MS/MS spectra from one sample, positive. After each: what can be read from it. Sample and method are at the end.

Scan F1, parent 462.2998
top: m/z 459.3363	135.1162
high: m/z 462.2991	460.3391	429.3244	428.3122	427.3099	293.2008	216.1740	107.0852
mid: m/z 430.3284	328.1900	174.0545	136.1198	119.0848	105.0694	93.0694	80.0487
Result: Precursor loses H2S to 428.3122. Low-mass fragments fit 107.0852 C8H11+, 105.0694 C8H9+, 93.0694 C7H9+. Observed at 827 s.

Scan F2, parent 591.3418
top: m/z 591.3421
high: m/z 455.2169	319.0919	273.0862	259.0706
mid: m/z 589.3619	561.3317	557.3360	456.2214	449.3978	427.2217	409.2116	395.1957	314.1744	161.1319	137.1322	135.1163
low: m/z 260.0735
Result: Precursor loses CH2O to 561.3317. Low-mass fragments fit 161.1319 C12H17+, 137.1322 C10H17+. Observed at 856 s.

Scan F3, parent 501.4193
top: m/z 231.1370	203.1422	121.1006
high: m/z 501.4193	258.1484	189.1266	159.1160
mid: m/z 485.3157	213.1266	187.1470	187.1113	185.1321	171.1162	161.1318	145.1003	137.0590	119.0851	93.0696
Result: Low-mass fragments fit 171.1162 C13H15+, 161.1318 C12H17+, 119.0851 C9H11+, 93.0696 C7H9+. Observed at 877 s.

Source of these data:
Species: Dysidea (sponge)
Material: frozen sponge tissue
Extract: dichloromethane-methanol (1:1)
Method: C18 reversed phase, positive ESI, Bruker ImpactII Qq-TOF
Setting: Solomon Islands
Dataset: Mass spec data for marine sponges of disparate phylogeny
